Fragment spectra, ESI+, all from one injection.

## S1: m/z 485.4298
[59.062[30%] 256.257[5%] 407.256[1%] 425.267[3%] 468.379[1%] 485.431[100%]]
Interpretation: Best ion formula, uncertain: C28H57N2O4+. Another ion of the same compound would help confirm this. Observed at 5.5 min.

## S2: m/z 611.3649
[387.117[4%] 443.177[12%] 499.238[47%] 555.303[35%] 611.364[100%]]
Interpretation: Best ion formula, uncertain: C40H52O3P+. Likely class: Benzene and substituted derivatives. (p = 0.66). Observed at 6.0 min.
Structure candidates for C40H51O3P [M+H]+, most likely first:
  10% CC(C)(C)c1ccc(OP(Oc2ccc(-c3ccccc3)cc2)Oc2ccc(C(C)(C)C)cc2C(C)(C)C)c(C(C)(C)C)c1 (in silico)
  90% not listed
Fragment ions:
  387.117 C24H20O3P+
  443.177 C28H28O3P+ (C12H24 lost)
  499.238 C32H36O3P+ (C8H16 lost)
  555.303 C36H44O3P+ (C4H8 lost)
  611.364 precursor

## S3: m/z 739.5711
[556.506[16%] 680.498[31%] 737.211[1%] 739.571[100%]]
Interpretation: Ion C40H81N2NaO6P+, likely [M+Na]+ of C40H81N2O6P; structure open. Likely class: Sphingolipids. (p = 0.89). Observed at 6.1 min.
Fragment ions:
  680.498 C37H72NNaO6P+ (C3H9N lost)
  739.571 precursor

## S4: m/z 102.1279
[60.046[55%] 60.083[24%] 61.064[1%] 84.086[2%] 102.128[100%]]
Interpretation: Best ion formula, uncertain: C6H16N+. Observed at 6.3 min.

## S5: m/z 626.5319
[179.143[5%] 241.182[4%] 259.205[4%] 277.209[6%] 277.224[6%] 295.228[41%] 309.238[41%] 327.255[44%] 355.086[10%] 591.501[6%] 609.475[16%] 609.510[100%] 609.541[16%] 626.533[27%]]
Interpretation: Composition C37H72NO6+; not identified further. Likely class: Glycerolipids. A better scan would help confirm this. (p = 0.92). Observed at 6.4 min.
Fragment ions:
  179.143 C12H19O+
  259.205 C18H27O+
  295.228 C18H31O3+
  591.501 C37H67O5+ (H2O + NH3 lost)
  609.510 C37H69O6+ (NH3 lost)
  626.533 precursor

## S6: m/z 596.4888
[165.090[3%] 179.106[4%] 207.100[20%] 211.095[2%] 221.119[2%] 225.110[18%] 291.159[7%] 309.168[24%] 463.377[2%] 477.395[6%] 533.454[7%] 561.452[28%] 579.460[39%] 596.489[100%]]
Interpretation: Best ion formula, uncertain: C35H66NO6+. (p = 0.66). Observed at 6.4 min.
Fragment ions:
  165.090 C10H13O2+
  179.106 C11H15O2+
  207.100 C12H15O3+
  211.095 C11H15O4+
  225.110 C12H17O4+
  291.159 C17H23O4+
  309.168 C17H25O5+
  463.377 C29H51O4+ (C6H15NO2 lost)
  477.395 C30H53O4+ (C5H13NO2 lost)
  533.454 C34H61O4+ (CH5NO2 lost)
  561.452 C35H61O5+ (H2O + NH3 lost)
  579.460 C35H63O6+ (NH3 lost)
  596.489 precursor

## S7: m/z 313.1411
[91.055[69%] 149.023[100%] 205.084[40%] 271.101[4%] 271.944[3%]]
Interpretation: Likely Benzyl butyl phthalate, CCCCOC(=O)c1ccccc1C(=O)OCc1ccccc1 or a close isomer (C19H20O4, [M+H]+). Likely class: Benzene and substituted derivatives. (p = 0.81). Observed at 6.6 min.
Structure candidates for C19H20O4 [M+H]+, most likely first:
  45% Benzyl butyl phthalate, CCCCOC(=O)c1ccccc1C(=O)OCc1ccccc1
  55% not listed
Fragment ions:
  91.055 C7H7+
  149.023 C8H5O3+ (C11H16O lost)

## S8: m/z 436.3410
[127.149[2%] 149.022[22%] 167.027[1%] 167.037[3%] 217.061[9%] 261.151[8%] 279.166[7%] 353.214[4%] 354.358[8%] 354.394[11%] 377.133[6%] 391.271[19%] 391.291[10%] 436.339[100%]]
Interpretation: Ion C26H46NO4+, likely [M+NH4]+ of C26H42O4; structure open. Observed at 6.6 min.

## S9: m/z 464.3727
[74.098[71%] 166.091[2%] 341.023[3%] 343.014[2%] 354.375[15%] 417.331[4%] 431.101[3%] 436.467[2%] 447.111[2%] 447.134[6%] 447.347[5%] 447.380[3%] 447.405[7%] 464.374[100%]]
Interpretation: Best ion formula, uncertain: C28H50NO4+. Likely class: Steroids and steroid derivatives. A better scan would help confirm this. (p = 0.74). Observed at 6.7 min.
Fragment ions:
  74.098 C4H12N+
  447.347 C28H47O4+ (NH3 lost)
  464.374 precursor

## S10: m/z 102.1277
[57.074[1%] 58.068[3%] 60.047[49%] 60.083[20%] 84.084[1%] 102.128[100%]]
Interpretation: Best ion formula, uncertain: C6H16N+. Observed at 6.9 min.

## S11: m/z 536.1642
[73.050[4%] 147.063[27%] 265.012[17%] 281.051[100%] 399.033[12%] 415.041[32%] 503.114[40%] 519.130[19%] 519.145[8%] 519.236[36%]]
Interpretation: Reads as siloxane background ion. (p = 0.95). Observed at 7.0 min.

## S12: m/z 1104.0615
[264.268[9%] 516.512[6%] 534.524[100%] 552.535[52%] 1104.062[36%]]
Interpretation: Best ion formula, uncertain: C70H139N2O6+. Some main peaks are unassigned, so the spectrum may be mixed. Observed at 7.2 min.

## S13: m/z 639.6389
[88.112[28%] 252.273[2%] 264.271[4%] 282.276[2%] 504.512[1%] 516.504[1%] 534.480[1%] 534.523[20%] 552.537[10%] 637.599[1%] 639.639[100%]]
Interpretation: Low-mass fragments fit 88.112 C5H14N+. Tentative formulas, best first: C40H83N2O3+ (49% of fragment height). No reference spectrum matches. Observed at 7.2 min.

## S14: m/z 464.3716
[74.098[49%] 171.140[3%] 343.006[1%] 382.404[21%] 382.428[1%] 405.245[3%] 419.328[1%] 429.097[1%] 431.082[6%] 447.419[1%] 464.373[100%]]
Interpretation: Best ion formula, uncertain: C28H50NO4+. A better scan would help confirm this. (p = 0.76). Observed at 7.4 min.
Fragment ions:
  74.098 C4H12N+
  464.373 precursor

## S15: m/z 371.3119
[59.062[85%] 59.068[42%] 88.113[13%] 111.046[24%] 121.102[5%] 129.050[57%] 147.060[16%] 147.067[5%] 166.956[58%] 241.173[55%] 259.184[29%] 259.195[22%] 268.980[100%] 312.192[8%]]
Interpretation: Low-mass fragments fit 88.113 C5H14N+, 59.062 C2H7N2+. No confident formula. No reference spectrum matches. Observed at 7.5 min.

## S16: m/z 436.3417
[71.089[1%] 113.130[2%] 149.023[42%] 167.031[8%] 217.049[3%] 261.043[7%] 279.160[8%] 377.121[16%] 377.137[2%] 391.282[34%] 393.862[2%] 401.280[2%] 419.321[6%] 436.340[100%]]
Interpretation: Ion C26H46NO4+, likely [M+NH4]+ of C26H42O4; structure open. Likely class: Benzene and substituted derivatives. A better scan would help confirm this. (p = 0.85). Observed at 7.5 min.
Fragment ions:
  149.023 C8H5O3+
  279.160 C16H23O4+ (C10H23N lost)
  391.282 C24H39O4+ (C2H7N lost)
  436.340 precursor

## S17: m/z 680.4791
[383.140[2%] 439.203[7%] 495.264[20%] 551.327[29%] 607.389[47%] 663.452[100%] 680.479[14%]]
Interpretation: Tentatively Tris(2,4-di-tert-butylphenyl)phosphate, CC(C)(C)c1ccc(OP(=O)(Oc2ccc(C(C)(C)C)cc2C(C)(C)C)Oc2ccc(C(C)(C)C)cc2C(C)(C)C)c(C(C)(C)C)c1 (C42H63O4P, [M+NH4]+). Likely class: Organic phosphoric acids and derivatives. (p = 0.59). Observed at 7.6 min.
Structure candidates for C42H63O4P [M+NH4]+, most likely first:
  59% Tris(2,4-di-tert-butylphenyl)phosphate, CC(C)(C)c1ccc(OP(=O)(Oc2ccc(C(C)(C)C)cc2C(C)(C)C)Oc2ccc(C(C)(C)C)cc2C(C)(C)C)c(C(C)(C)C)c1
  4% tris(3,5-ditert-butylphenyl) phosphate, CC(C)(C)c1cc(OP(=O)(Oc2cc(C(C)(C)C)cc(C(C)(C)C)c2)Oc2cc(C(C)(C)C)cc(C(C)(C)C)c2)cc(C(C)(C)C)c1
  37% not listed
Fragment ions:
  439.203 C26H32O4P+
  495.264 C30H40O4P+ (C12H27N lost)
  551.327 C34H48O4P+ (C8H19N lost)
  607.389 C38H56O4P+ (C4H11N lost)
  663.452 C42H64O4P+ (NH3 lost)
  680.479 precursor

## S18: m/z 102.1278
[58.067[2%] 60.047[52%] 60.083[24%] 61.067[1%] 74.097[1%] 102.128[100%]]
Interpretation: Best ion formula, uncertain: C6H16N+. Observed at 7.8 min.

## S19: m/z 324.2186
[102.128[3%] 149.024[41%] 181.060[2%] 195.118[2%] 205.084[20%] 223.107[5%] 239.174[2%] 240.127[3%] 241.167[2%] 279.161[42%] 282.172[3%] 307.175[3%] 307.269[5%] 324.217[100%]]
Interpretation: Precursor loses C2H7N to 279.161. Low-mass fragments fit 102.128 C6H16N+. Tentative formulas, best first: C18H30NO4+ (51% of fragment height). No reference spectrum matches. Observed at 7.8 min.

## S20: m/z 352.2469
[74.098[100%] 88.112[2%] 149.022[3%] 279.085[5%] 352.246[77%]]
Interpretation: Best ion formula, uncertain: C20H34NO4+. A better scan would help confirm this. (p = 0.83). Observed at 7.9 min.
Fragment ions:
  74.098 C4H12N+
  352.246 precursor

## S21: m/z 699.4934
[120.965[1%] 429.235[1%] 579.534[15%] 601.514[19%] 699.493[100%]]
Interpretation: Ion C37H73NaO8P+, likely [M+Na]+ of C37H73O8P; structure open. (p = 0.80). Observed at 8.6 min.
Fragment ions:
  429.235 C20H39NaO6P+
  579.534 C35H72NaO4+ (C2HO4P lost)
  601.514 C37H70NaO4+ (H3PO4 lost)
  699.493 precursor

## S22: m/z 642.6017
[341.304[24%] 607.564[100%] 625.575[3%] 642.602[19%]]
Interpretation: Best ion formula, uncertain: C39H80NO5+. Observed at 8.9 min.
Fragment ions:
  341.304 C21H41O3+
  607.564 C39H75O4+ (H2O + NH3 lost)
  642.602 precursor

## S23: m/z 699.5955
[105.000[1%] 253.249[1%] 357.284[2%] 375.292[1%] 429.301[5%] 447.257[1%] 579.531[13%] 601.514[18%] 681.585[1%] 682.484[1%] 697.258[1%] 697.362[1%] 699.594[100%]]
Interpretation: Reads as inorganic or metal-containing ion. (p = 0.80). Observed at 9.1 min.

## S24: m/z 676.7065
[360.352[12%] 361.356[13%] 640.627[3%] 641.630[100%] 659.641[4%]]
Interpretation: Reads as inorganic or metal-containing ion. (p = 0.80). Observed at 9.3 min.

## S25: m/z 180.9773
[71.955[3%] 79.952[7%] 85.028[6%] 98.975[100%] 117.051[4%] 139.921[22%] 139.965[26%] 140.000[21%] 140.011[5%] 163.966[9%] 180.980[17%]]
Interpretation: Reads as inorganic or metal-containing ion. (p = 0.80). Observed at 9.5 min.

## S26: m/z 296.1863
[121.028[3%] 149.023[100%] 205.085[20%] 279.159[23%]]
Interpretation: Likely Dibutyl phthalate, CCCCOC(=O)c1ccccc1C(=O)OCCCC or a close isomer (C16H22O4, [M+NH4]+). Likely class: Benzene and substituted derivatives. (p = 0.90). Observed at 10.6 min.
Structure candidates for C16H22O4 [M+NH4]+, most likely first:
  45% Dibutyl phthalate, CCCCOC(=O)c1ccccc1C(=O)OCCCC
  3% Diisobutyl phthalate, CC(C)COC(=O)c1ccccc1C(=O)OCC(C)C
  52% not listed
Fragment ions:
  149.023 C8H5O3+ (C8H21NO lost)
  279.159 C16H23O4+ (NH3 lost)

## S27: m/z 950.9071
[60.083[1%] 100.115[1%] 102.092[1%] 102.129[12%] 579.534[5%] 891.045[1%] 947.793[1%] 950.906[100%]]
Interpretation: Best ion formula, uncertain: C60H120NO6+. (p = 0.77). Observed at 11.0 min.
Fragment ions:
  579.534 C37H71O4+
  950.906 precursor

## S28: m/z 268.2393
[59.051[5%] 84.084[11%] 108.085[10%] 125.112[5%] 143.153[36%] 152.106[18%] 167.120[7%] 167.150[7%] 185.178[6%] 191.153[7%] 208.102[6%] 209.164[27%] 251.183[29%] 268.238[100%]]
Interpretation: Precursor loses C3H9N to 209.164. Low-mass fragments fit 143.153 C8H19N2+. No confident formula. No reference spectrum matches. Observed at 11.2 min.

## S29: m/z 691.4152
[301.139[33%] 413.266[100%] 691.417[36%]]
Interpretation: Composition C40H60NaO8+; not identified further. A better scan would help confirm this. (p = 0.92). Observed at 11.4 min.
Fragment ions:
  301.139 C16H22NaO4+
  691.417 precursor

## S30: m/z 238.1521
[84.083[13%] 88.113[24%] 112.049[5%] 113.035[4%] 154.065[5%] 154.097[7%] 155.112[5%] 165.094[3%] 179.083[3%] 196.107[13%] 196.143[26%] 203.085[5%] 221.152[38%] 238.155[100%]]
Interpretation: Precursor loses C2H2O to 196.143. Low-mass fragments fit 112.049 C4H6N3O+, 88.113 C5H14N+. No confident formula. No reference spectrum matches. Observed at 11.7 min.

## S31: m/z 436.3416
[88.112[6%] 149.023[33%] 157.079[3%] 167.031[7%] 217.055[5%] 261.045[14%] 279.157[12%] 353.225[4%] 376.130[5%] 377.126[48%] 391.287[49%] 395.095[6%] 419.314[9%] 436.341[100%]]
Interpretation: Best ion formula, uncertain: C26H46NO4+. The call may need more than this one scan. (p = 0.64). Observed at 12.4 min.
Fragment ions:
  88.112 C5H14N+
  149.023 C8H5O3+
  279.157 C16H23O4+ (C10H23N lost)
  391.287 C24H39O4+ (C2H7N lost)
  419.314 C26H43O4+ (NH3 lost)
  436.341 precursor

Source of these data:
Sample: method: positive mode QTOF lipidomics; run type: standard; material: lipid standard mixture
Project: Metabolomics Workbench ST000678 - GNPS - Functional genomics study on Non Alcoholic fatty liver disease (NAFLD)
